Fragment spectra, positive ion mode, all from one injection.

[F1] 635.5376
{"data": [[264.269,15,"C18H34N+"],[307.300,2],[516.514,10,"C35H66NO+"],[534.523,6,"C35H68NO2+"],[574.519,100,"C37H68NO3+"],[635.541,16,"precursor"]]}
Interpretation: A weak lead: Cer 38:5;O4, C38H67NO5, [M+NH4]+. Confidence 0.54. Elutes at 7.1 min.

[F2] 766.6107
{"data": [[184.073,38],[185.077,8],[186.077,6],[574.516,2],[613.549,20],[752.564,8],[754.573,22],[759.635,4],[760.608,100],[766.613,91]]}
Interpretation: Tentative composition C43H86NNaO6P+. This ion alone may not settle the call. Elutes at 7.1 min.

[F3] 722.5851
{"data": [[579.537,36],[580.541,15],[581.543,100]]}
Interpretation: Candidate ion formulas, none certain: C43H81NO5P+ 0.28. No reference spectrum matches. Elutes at 7.2 min.

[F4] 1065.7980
{"data": [[184.073,15,"C5H15NO4P+"],[815.636,9],[818.565,10,"C47H81NO8P+"],[890.663,100,"C52H93NO8P+"]]}
Interpretation: Tentative composition C64H110N2O8P+. Elutes at 7.3 min.

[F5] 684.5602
{"data": [[227.177,2],[239.237,3],[257.248,3],[293.228,6,"C22H29+"],[311.237,7,"C22H31O+"],[313.275,100,"C19H37O3+"],[385.275,20,"C25H37O3+"],[623.506,13,"C41H67O4+"],[641.515,12,"C41H69O5+"],[658.542,39,"C41H72NO5+"],[684.563,3,"precursor"]]}
Interpretation: Tentative composition C43H74NO5+. Confidence 0.58. Elutes at 7.4 min.

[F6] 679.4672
{"data": [[59.063,3],[285.244,2],[311.259,43,"C19H35O3+"],[313.274,62,"C19H37O3+"],[549.488,94,"C35H65O4+"],[567.504,6],[584.461,2],[584.527,36],[679.471,100,"precursor"]]}
Interpretation: Tentative composition C41H68KO5+. Elutes at 7.4 min.

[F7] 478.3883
{"data": [[88.113,100,"C5H14N+"],[149.023,4,"C8H5O3+"],[150.027,6],[151.030,7],[206.088,2],[207.086,4],[279.095,2],[366.268,17],[449.340,35],[478.391,16,"precursor"]]}
Interpretation: Tentative composition C29H52NO4+. A better scan would help confirm this. Confidence 0.80. Elutes at 7.5 min.

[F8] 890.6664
{"data": [[184.074,8,"C5H15NO4P+"],[385.275,3],[392.294,7],[413.306,18,"C27H41O3+"],[414.267,2],[639.498,14],[663.574,6],[675.570,16],[744.517,2],[748.538,6],[804.602,100,"C51H83NO4P+"],[890.665,39,"precursor"]]}
Interpretation: Tentative composition C52H93NO8P+. Confidence 0.51. Elutes at 7.5 min.

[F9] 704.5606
{"data": [[294.317,2],[307.300,3,"C21H39O+"],[313.275,54,"C19H37O3+"],[383.143,2],[392.294,32,"C20H43NO4P+"],[436.284,4,"C21H43NO6P+"],[439.206,7],[495.270,25],[551.332,23],[563.542,17,"C37H71O3+"],[607.396,22],[663.458,22],[686.551,2,"C39H77NO6P+"],[704.562,100,"precursor"]]}
Interpretation: Probably PE O-34:1, C39H78NO7P, as [M+H]+. Confidence 0.82. Elutes at 7.5 min.

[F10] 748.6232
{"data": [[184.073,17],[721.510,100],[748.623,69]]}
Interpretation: Tentative composition C42H87NO7P+. Some main peaks are unassigned, so the spectrum may be mixed. Elutes at 7.6 min.

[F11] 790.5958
{"data": [[184.073,100,"C5H15NO4P+"],[787.672,43],[788.115,6]]}
Interpretation: Ion C43H85NO9P+, likely [M+H]+ of C43H84NO9P; structure open. Class: Glycerophospholipids. Confidence 0.81. Elutes at 7.6 min.

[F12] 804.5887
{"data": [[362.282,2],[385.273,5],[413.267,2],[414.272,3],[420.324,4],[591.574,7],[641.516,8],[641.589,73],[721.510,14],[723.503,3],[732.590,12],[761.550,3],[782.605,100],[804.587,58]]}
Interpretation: Tentative composition C45H84NNaO7P+. Elutes at 7.7 min.

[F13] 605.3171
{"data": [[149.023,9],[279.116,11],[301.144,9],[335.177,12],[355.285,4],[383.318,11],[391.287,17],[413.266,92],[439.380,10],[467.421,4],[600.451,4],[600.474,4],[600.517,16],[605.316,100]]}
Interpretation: Tentative composition C33H51O6P2+. Elutes at 7.7 min.

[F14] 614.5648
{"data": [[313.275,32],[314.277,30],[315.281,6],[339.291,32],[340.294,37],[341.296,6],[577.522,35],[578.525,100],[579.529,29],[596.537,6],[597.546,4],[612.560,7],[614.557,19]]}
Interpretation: Tentative composition C37H74NO5+. Elutes at 8.0 min.

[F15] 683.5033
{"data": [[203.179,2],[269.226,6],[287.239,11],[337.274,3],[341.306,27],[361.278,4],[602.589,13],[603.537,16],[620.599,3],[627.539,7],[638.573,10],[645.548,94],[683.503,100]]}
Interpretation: The ion is C41H72KO5+. This ion alone may not settle the call. Elutes at 8.1 min.

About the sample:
Species: Mus musculus
Time: 1 year old
Genotype: Abca1/Abcg1 double knockout, rod specific
Material: retinal tissue
Project: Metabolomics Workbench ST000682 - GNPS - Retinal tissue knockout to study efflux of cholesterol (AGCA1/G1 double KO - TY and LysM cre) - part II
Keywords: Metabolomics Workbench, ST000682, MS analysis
